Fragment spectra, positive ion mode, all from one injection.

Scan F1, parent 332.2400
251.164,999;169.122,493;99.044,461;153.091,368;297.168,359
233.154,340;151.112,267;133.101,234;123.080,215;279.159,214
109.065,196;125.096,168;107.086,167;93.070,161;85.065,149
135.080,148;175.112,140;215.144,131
Low-mass fragments fit 107.086 C8H11+, 93.070 C7H9+. No formula scored well. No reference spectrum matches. Retention 2.6 min.

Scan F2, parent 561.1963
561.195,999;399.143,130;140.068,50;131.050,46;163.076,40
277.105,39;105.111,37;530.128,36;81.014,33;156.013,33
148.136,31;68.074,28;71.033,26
Ion formula probably C26H34NaO12+. Another ion of the same compound would help confirm this. Retention 2.1 min.

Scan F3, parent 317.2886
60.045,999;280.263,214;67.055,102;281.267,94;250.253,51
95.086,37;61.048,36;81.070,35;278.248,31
Low-mass fragments fit 67.055 C5H7+, 60.045 C2H6NO+. No formula scored well. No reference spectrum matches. Retention 4.6 min.

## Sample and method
Source: Homo sapiens
Instrument: Q Exactive
Preparation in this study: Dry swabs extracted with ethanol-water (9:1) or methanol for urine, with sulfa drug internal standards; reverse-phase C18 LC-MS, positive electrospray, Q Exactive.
Method: C18 positive ESI, Q Exactive
Material: arm skin
Clinical group: healthy
Extract: ethanol-water (9:1)
Study: Amerindians UrbanizationGradient
